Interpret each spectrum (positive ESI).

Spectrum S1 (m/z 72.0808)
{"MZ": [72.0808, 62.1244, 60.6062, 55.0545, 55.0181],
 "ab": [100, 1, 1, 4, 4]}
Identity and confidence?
The ion is C4H10N+. A better scan would help confirm this. tR 20.1 min. Energy setting: 30.

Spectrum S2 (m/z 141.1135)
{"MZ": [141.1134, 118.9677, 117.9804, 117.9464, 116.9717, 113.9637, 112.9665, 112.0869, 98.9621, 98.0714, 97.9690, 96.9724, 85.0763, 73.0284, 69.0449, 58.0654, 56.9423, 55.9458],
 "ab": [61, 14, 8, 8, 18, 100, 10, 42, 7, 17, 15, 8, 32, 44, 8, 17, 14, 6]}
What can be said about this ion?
The ion is C6H13N4+. Much of the strong signal is not assigned to this ion. The spectrum may be mixed. tR 20.1 min. Energy setting: 30.

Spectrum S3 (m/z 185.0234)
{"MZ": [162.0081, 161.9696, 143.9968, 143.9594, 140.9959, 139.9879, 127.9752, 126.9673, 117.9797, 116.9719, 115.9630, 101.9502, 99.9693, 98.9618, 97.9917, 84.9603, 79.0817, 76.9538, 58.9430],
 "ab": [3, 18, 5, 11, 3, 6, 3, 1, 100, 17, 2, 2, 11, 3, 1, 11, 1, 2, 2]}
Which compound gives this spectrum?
Reads as inorganic or metal-containing ion. The spectrum may be mixed. tR 20.2 min. Energy setting: 30.

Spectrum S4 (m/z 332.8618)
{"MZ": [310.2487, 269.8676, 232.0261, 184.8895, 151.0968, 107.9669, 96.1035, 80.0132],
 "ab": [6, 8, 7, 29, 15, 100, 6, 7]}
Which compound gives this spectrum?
Reads as inorganic or metal-containing ion. tR 20.2 min. Energy setting: 30.

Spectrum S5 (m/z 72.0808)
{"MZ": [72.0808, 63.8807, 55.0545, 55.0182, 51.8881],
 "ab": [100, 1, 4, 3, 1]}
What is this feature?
The ion is C4H10N+. A better scan would help confirm this. tR 20.2 min. Energy setting: 30.

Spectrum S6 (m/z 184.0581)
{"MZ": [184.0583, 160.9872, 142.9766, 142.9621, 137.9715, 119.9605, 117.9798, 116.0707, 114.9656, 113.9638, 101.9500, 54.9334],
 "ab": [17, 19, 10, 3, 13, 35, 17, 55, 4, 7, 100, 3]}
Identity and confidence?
Reads as inorganic or metal-containing ion. The spectrum may be mixed. tR 20.2 min. Energy setting: 30.

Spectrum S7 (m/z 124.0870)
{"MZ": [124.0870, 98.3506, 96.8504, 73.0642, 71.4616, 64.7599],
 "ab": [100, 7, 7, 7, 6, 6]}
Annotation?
The ion is C6H10N3+. This ion alone may not settle the call. tR 20.2 min. Energy setting: 30.

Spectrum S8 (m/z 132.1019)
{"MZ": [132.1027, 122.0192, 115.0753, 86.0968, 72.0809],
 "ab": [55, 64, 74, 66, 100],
 "assignment": ["C6H14NO2+ (precursor)", "", "C6H11O2+ loss of NH3", "C5H12N+ loss of CH2O2", "C4H10N+ loss of C2H4O2"]}
Best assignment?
Ion C6H14NO2+, likely [M+H]+ of C6H13NO2; structure open. The spectrum may be mixed. tR 20.2 min. Energy setting: 30.
Candidates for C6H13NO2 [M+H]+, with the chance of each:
- (propan-2-ylamino)methyl acetate, CC(=O)OCNC(C)C: 0.21
- 2-(methylamino)propan-2-yl acetate, CNC(C)(C)OC(C)=O: 0.06
- [(2R)-3-amino-2-methylpropyl] acetate, CC(=O)OCC(C)CN: 0.04
- not listed: 0.69

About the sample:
Mass spectrometer: Thermo Q Exactive Orbitrap
Study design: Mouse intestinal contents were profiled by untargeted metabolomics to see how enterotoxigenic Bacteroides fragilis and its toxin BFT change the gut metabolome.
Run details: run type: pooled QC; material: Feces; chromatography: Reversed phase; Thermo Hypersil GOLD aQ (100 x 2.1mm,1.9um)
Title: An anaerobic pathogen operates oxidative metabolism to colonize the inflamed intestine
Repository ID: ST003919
